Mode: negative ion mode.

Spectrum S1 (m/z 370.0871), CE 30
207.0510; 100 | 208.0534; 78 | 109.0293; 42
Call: Ion C16H17O10-, likely [M-H]- of C16H18O10; structure open. What was isolated is the M+1 isotope of that ion. RT 0.9 min.

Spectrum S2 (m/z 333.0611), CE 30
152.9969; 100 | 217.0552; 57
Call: Ion formula probably C9H18O11P-. This scan alone may not settle the call. RT 0.9 min.

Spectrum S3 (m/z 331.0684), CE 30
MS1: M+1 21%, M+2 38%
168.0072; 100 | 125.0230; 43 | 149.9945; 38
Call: Composition C13H15O10-; not identified further. This scan alone may not settle the call. RT 0.9 min.

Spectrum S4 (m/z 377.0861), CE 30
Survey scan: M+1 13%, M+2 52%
191.0559; 100 (C7H11O6-) | 340.0510; 27
Call: Ion formula probably C11H22O12P-. This scan alone may not settle the call. RT 0.9 min.

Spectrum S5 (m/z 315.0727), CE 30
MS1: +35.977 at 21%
108.0218; 100 (C6H4O2-•) | 153.0192; 87 (C7H5O4-) | 109.0287; 79 (C6H5O2-) | 202.2618; 25
Call: Ion C13H15O9-, likely [M-H]- of C13H16O9; structure open. RT 0.9 min.
Ranked candidates for C13H16O9 [M-H]-: Protocatechuic acid 4-O-beta-glucoside, O=C(O)c1ccc(OC2OC(CO)C(O)C(O)C2O)c(O)c1 (0.07); 2,3-dihydroxybenzoic acid 3-O-glucoside, O=C(O)c1cccc(OC2OC(CO)C(O)C(O)C2O)c1O (0.05); 1-(3,4-dihydroxybenzoyl)-glucopyranose, O=C(OC1OC(CO)C(O)C(O)C1O)c1ccc(O)c(O)c1 (0.04); Protocatechuic acid 3-glucoside, O=C(O)c1ccc(O)c(OC2OC(CO)C(O)C(O)C2O)c1 (0.04); none of these (0.80)

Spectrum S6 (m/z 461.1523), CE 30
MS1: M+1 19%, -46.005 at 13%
161.0448; 100 (C6H9O5-) | 101.0238; 87 (C4H5O3-) | 235.0824; 60 (C9H15O7-)
Call: Ion formula probably C16H29O15-. RT 0.9 min.

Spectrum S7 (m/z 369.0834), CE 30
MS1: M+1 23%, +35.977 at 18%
207.0506; 100 (C7H11O7-) | 135.0441; 25 (C8H7O2-) | 179.0343; 14 (C9H7O4-)
Call: Ion C16H17O10-, likely [M-H]- of C16H18O10; structure open. RT 1.0 min.
Ranked candidates for C16H18O10 [M-H]-: O=C(C=Cc1ccc(O)c(O)c1)OC1CC(O)(C(=O)O)C(O)C(O)C1O (0.21); O=C(C=Cc1ccc(O)c(O)c1)OC1C(O)C(O)CC(O)(C(=O)O)C1O (in silico) (0.09); none of these (0.70)

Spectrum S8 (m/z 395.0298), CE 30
153.0185; 100 (C7H5O4-) | 108.0226; 62 | 241.0021; 49 (C6H9O8S-)
Call: Composition C13H15O12S-; not identified further. RT 1.0 min.

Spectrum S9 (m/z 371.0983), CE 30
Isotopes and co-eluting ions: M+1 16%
191.0558; 100 (C7H11O6-) | 173.0446; 16 (C7H9O5-) | 135.0449; 14 (C8H7O2-)
Call: Ion C16H19O10-, likely [M-H]- of C16H20O10; structure open. Class: Organooxygen compounds. RT 1.0 min.
Ranked candidates for C16H20O10 [M-H]-: O=C(CC(O)c1ccc(O)c(O)c1)OC1CC(O)(C(=O)O)CC(O)C1O (0.25); O=C(O)C(Cc1ccc(O)c(O)c1)OC1CC(O)(C(=O)O)CC(O)C1O (0.03); none of these (0.72)

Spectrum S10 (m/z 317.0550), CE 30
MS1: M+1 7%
148.9921; 100 (C4H5O4S-) | 226.0681; 69
Call: Ion C9H17O10S-, likely [M-H]- of C9H18O10S; structure open. This scan alone may not settle the call. RT 1.0 min.
Ranked candidates for C9H18O10S [M-H]-: O=S(=O)(O)CC1OC(OCC(O)CO)C(O)C(O)C1O (0.30); O=S(=O)(O)CC1OC(OC(CO)CO)C(O)C(O)C1O (0.17); O=S(=O)(O)CC1OC(C(O)C(O)CO)C(O)C(O)C1O (0.04); none of these (0.49)

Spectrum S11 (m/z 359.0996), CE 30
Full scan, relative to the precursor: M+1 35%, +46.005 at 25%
135.0444; 100 (C8H7O2-) | 123.0446; 50 (C7H7O2-) | 197.0485; 35 | 179.0350; 26 (C9H7O4-)
Call: [M-H]- of C15H20O10; a weak lead is O=C(O)C(O)Cc1ccc(OC2OC(CO)C(O)C(O)C2O)c(O)c1 or something close to it. RT 1.0 min.

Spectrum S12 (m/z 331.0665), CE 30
125.0240; 100 (C6H5O3-) | 168.0054; 73 (C7H4O5-•) | 149.9971; 66
Call: Ion C13H15O10-, likely [M-H]- of C13H16O10; structure open. RT 1.0 min.

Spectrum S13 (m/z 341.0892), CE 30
161.0240; 100 (C9H5O3-) | 135.0463; 65
Call: Ion C15H17O9-, likely [M-H]- of C15H18O9; structure open. Class: Cinnamic acids and derivatives. The spectrum may be mixed. RT 1.1 min.
Ranked candidates for C15H18O9 [M-H]-: Caffeic acid hexoside, O=C(C=Cc1ccc(O)c(O)c1)OC1OC(CO)C(O)C(O)C1O (0.11); O=CC(OC(=O)C=Cc1ccc(O)c(O)c1)C(O)C(O)C(O)CO (0.04); none of these (0.85)

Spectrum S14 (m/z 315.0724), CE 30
109.0293; 100 (C6H5O2-) | 108.0206; 91 (C6H4O2-•) | 152.0103; 55 (C7H4O4-•)
Call: Ion C13H15O9-, likely [M-H]- of C13H16O9; structure open. This scan alone may not settle the call. RT 1.1 min.
Ranked candidates for C13H16O9 [M-H]-: Protocatechuic acid 4-O-beta-glucoside, O=C(O)c1ccc(OC2OC(CO)C(O)C(O)C2O)c(O)c1 (0.06); 2,3-dihydroxybenzoic acid 3-O-glucoside, O=C(O)c1cccc(OC2OC(CO)C(O)C(O)C2O)c1O (0.04); 1-(3,4-dihydroxybenzoyl)-glucopyranose, O=C(OC1OC(CO)C(O)C(O)C1O)c1ccc(O)c(O)c1 (0.04); Protocatechuic acid 3-glucoside, O=C(O)c1ccc(O)c(OC2OC(CO)C(O)C(O)C2O)c1 (0.04); none of these (0.82)

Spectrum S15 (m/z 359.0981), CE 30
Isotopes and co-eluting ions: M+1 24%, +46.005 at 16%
179.0346; 100 (C9H7O4-) | 197.0447; 69 (C9H9O5-) | 135.0455; 62 (C8H7O2-)
Call: [M-H]- of C15H20O10; a weak lead is O=C(O)C(O)Cc1ccc(OC2OC(CO)C(O)C(O)C2O)c(O)c1 or something close to it. RT 1.2 min.

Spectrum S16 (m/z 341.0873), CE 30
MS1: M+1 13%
161.0242; 100 (C9H5O3-) | 135.0442; 38 (C8H7O2-) | 179.0356; 31 (C9H7O4-) | 133.0301; 26 (C8H5O2-) | 162.0287; 23
Call: [M-H]- of C15H18O9; a weak lead is O=C(C=Cc1ccc(O)c(O)c1)OC1C(O)C(O)OC(CO)C1O or something close to it. Class: Cinnamic acids and derivatives. RT 1.2 min.
Ranked candidates for C15H18O9 [M-H]-: O=C(C=Cc1ccc(O)c(O)c1)OC1C(O)OC(CO)C(O)C1O (0.08); O=C(C=Cc1ccc(O)c(O)c1)OC1C(O)C(O)OC(CO)C1O (0.05); Caffeic acid hexoside, O=C(C=Cc1ccc(O)c(O)c1)OC1OC(CO)C(O)C(O)C1O (0.03); none of these (0.84)

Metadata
Source: Ipomoea batatas
Instrument: Shimadzu LCMS-9030
Sample metadata: method: reversed-phase C18, negative mode, Shimadzu LCMS-9030 qTOF; material: leaves; extract: 80% methanol; strain: Atacama; number: 2
Title: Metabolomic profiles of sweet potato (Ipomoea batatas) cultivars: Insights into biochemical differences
